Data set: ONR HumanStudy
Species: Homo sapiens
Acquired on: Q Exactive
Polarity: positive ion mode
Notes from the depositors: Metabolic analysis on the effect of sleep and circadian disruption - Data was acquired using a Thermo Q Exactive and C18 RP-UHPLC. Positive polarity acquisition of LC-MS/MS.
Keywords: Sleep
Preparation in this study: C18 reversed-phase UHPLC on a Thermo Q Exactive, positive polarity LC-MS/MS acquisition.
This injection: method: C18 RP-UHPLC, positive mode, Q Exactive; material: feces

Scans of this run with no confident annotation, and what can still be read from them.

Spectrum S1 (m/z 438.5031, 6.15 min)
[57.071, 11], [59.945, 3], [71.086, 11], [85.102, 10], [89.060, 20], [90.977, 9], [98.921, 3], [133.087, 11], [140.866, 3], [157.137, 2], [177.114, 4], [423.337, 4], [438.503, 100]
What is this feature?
Tentative composition C30H64N+. A better scan would help confirm this.

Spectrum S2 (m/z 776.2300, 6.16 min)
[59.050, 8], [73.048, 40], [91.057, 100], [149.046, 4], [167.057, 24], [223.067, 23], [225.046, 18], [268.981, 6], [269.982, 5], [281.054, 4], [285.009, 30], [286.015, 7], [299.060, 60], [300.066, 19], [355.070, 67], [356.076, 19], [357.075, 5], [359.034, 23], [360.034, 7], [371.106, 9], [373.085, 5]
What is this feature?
Reads as siloxane background ion.

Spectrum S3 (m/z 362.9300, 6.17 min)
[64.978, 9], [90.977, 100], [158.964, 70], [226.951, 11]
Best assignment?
Reads as salt cluster ion (C2H9O10SNa6+).

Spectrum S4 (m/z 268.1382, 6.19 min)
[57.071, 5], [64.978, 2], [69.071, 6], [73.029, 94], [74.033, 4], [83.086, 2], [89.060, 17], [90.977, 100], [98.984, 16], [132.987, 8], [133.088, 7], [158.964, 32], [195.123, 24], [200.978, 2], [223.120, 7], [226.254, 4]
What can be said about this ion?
Tentative composition C10H22NO7+. A better scan would help confirm this. Some main peaks are unassigned, so the spectrum may be mixed.

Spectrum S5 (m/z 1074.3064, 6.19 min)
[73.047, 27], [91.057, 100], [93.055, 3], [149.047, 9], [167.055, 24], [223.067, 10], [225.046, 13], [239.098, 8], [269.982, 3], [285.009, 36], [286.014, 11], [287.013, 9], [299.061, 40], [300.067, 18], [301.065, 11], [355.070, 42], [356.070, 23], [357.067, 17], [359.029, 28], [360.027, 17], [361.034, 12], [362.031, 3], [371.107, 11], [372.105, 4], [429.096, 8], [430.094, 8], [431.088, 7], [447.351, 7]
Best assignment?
Reads as siloxane background ion.

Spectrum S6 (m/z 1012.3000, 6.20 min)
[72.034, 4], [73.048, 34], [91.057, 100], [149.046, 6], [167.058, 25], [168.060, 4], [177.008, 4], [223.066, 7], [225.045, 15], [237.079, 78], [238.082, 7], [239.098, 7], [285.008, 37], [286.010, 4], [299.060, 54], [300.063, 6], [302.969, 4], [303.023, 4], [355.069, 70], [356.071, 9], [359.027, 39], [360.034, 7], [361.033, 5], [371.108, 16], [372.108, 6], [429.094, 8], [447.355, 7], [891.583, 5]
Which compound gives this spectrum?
Reads as siloxane background ion.

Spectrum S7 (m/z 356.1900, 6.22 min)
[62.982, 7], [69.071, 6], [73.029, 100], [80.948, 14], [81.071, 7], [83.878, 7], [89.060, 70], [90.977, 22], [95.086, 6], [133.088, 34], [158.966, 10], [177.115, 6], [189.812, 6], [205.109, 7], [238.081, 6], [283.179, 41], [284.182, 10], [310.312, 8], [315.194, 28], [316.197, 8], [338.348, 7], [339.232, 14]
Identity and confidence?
Low-mass fragments fit 95.086 C7H11+, 89.060 C4H9O2+, 81.071 C6H9+, 73.029 C3H5O2+, 69.071 C5H9+. Commonly read as 89.060 (polyethylene glycol unit), though other structures fit.

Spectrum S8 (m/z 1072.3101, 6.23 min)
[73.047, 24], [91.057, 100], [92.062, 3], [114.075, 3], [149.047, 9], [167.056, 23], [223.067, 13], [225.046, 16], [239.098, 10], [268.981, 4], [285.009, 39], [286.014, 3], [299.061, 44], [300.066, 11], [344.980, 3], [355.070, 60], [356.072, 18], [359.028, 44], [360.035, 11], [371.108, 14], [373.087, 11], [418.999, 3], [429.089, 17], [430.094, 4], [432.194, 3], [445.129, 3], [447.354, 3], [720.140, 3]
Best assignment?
Reads as siloxane background ion.

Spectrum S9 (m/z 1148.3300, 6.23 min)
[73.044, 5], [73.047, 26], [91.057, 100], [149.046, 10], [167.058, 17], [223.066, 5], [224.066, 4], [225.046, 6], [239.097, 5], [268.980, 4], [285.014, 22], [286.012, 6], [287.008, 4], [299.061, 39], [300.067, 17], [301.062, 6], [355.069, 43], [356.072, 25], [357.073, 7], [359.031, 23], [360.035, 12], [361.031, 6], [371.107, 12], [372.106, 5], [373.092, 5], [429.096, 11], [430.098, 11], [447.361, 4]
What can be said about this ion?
Reads as siloxane background ion.

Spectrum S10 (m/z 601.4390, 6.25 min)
[66.097, 5], [81.014, 5], [133.087, 5], [137.886, 5], [178.155, 6], [205.156, 6] = C12H22NaO+, [276.135, 6], [317.171, 100] = C17H26NaO4+, [318.180, 24], [503.875, 6]
Best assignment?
Ion C35H62NaO6+, likely [M+Na]+ of C35H62O6; structure open. This ion alone may not settle the call.

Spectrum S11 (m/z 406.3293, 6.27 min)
[57.070, 3], [71.086, 3], [73.029, 3], [89.060, 4], [135.004, 18], [171.955, 3], [184.891, 5], [360.323, 83] = C22H43NNaO+ (CH2O2 lost), [361.328, 25], [406.329, 100] = C23H45NNaO3+ (precursor)
Which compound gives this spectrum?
Tentative composition C23H45NNaO3+. This ion alone may not settle the call.

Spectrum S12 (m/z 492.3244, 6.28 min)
[57.070, 10] = C4H9+, [251.023, 3], [251.046, 43] = C12H12O4P+, [252.054, 5], [307.076, 2], [307.108, 55] = C16H20O4P+, [308.112, 12], [363.128, 4], [363.172, 100] = C20H28O4P+, [364.175, 25], [419.184, 2], [419.234, 47] = C24H36O4P+ (C4H11N lost), [420.237, 15], [475.297, 16] = C28H44O4P+ (NH3 lost), [476.311, 4]
Best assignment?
Tentatively bis(2,4-ditert-butylphenyl) hydrogen phosphate, CC(C)(C)c1ccc(OP(=O)(O)Oc2ccc(C(C)(C)C)cc2C(C)(C)C)c(C(C)(C)C)c1 (C28H43O4P, [M+NH4]+). Class: Organic phosphoric acids and derivatives.
Ranked candidates for C28H43O4P [M+NH4]+: bis(2,4-ditert-butylphenyl) hydrogen phosphate, CC(C)(C)c1ccc(OP(=O)(O)Oc2ccc(C(C)(C)C)cc2C(C)(C)C)c(C(C)(C)C)c1 (0.64) | bis(2,6-ditert-butylphenyl) hydrogen phosphate, CC(C)(C)c1cccc(C(C)(C)C)c1OP(=O)(O)Oc1c(C(C)(C)C)cccc1C(C)(C)C (0.04) | bis(3,5-ditert-butylphenyl) hydrogen phosphate, CC(C)(C)c1cc(OP(=O)(O)Oc2cc(C(C)(C)C)cc(C(C)(C)C)c2)cc(C(C)(C)C)c1 (0.03) | other (0.29)

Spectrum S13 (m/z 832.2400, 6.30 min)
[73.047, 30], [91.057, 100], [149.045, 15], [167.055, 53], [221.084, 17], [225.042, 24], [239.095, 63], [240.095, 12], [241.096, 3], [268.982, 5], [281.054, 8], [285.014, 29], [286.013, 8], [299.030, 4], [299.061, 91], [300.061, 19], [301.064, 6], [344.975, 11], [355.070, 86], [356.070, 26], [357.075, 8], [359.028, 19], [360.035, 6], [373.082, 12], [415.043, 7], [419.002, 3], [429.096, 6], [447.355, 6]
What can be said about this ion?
Reads as siloxane background ion.

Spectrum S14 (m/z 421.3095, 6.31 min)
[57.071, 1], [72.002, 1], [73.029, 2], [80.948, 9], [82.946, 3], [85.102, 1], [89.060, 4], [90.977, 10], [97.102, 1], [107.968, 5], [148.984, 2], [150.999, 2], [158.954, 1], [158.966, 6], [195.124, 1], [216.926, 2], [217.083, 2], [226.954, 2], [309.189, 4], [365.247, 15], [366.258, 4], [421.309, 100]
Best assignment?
Losses from the precursor: C4H8 to 365.247. Low-mass fragments fit 97.102 C7H13+, 89.060 C4H9O2+, 85.102 C6H13+, 73.029 C3H5O2+, 57.071 C4H9+. Commonly read as 89.060 (polyethylene glycol unit), though other structures fit.

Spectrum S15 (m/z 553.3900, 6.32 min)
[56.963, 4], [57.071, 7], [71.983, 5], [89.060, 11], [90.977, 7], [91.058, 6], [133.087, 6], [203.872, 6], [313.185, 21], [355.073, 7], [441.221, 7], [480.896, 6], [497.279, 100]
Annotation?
Tentative composition C30H58NaO5S+. A better scan would help confirm this. Some main peaks are unassigned, so the spectrum may be mixed.

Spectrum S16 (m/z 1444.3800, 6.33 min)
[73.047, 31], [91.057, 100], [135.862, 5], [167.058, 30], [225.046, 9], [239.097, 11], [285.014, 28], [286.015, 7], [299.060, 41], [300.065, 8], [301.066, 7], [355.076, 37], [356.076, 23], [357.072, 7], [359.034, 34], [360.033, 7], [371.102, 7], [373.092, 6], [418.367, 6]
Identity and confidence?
Reads as siloxane background ion.

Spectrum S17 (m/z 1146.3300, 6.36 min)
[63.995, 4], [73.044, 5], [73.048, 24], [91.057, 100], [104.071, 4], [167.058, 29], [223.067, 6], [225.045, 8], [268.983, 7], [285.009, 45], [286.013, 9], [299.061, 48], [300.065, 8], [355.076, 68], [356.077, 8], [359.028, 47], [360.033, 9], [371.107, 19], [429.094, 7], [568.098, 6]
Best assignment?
Reads as siloxane background ion.

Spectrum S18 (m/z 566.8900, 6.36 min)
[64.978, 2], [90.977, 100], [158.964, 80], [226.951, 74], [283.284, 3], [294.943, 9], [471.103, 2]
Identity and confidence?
Reads as inorganic or metal-containing ion.

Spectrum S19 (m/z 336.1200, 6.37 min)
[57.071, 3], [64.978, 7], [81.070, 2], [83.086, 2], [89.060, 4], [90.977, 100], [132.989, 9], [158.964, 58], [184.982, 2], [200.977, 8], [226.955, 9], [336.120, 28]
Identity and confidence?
Ion formula C18H19NNaO4+; adduct and structure open. This ion alone may not settle the call. Some main peaks are unassigned, so the spectrum may be mixed.
